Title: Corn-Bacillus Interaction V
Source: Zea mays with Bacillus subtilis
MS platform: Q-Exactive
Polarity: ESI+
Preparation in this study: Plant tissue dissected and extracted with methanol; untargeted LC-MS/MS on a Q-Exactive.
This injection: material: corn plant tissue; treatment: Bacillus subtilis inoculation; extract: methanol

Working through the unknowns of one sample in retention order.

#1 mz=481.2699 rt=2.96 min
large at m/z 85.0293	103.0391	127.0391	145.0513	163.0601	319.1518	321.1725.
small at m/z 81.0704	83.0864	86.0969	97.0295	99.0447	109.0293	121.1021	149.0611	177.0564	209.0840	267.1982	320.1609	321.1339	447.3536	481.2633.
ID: Low-mass fragments fit 127.0391 C6H7O3+, 103.0391 C4H7O3+, 99.0447 C5H7O2+, 86.0969 C5H12N+, 81.0704 C6H9+.

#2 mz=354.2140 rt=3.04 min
large at m/z 111.1169 [C8H15+]	157.1225 [C9H17O2+ (C7H11N5O2 lost)]	175.1330 [C9H19O3+ (C7H9N5O lost)].
small at m/z 85.0295	95.0866	99.0449 [C5H7O2+]	109.0293	109.1022	112.1209	123.1180	127.0396 [C6H7O3+]	129.1280 [C8H17O+]	139.1136	145.0512 [C7H5N4+]	158.1280	176.1369	203.1130 [C7H15N4O3+ (C9H13NO lost)]	221.0485	228.1268	230.1426 [C14H18N2O+•]	308.9052	319.1608.
ID: Ion formula probably C16H28N5O4+. This spectrum alone may not be enough to confirm it.

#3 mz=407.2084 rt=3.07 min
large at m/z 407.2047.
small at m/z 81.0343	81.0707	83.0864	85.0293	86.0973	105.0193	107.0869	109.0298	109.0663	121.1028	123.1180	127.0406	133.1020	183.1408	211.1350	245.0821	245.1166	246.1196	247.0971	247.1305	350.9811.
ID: Low-mass fragments fit 133.1020 C10H13+, 81.0707 C6H9+, 81.0343 C5H5O+.

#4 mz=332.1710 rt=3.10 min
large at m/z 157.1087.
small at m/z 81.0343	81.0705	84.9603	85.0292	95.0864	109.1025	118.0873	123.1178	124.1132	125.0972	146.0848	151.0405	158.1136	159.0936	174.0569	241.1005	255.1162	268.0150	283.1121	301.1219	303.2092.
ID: Low-mass fragments fit 85.0292 C4H5O2+, 81.0705 C6H9+.

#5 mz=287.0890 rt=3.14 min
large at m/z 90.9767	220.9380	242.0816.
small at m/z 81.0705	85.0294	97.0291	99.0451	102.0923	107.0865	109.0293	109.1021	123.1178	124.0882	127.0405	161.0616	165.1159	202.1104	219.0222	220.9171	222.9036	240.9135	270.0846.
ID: Ion formula probably C14H16NaO5+. This ion alone may not settle the call. Some main peaks are unassigned, so the spectrum may be mixed.

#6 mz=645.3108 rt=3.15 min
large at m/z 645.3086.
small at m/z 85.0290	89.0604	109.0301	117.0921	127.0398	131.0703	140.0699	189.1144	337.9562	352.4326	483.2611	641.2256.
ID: Low-mass fragments fit 131.0703 C6H11O3+, 127.0398 C6H7O3+, 89.0604 C4H9O2+, 85.0290 C4H5O2+.

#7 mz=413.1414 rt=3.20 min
large at m/z 109.1012 [C8H13+]	201.1483 [C11H21O3+]	271.0421 [C9H12NaO8+ (C8H14O2 lost)]	413.1421 [C17H26NaO10+ (precursor)].
small at m/z 83.0862 [C6H11+]	99.0448 [C5H7O2+]	109.0292 [C6H5O2+]	109.0656 [C7H9O+]	117.0923	127.0403	127.1129	131.0868	167.0720	175.1338 [C9H19O3+]	217.1245	219.1619	227.0553 [C10H11O6+ (C7H15NaO4 lost)]	251.1273 [C14H19O4+ (C3H7NaO6 lost)]	251.1657	301.1444	350.9746	369.1555.
ID: Ion C17H26NaO10+, likely [M+Na]+ of C17H26O10; structure open. This scan alone may not settle the call.

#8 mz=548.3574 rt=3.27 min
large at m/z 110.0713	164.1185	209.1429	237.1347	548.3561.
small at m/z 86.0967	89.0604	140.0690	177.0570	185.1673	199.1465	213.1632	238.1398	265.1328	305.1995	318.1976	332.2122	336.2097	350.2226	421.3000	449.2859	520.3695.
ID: Low-mass fragments fit 110.0713 C5H8N3+, 89.0604 C4H9O2+, 86.0967 C5H12N+. Possible markers: 110.0713 (histidine immonium), 86.0967 (leucine or isoleucine immonium).
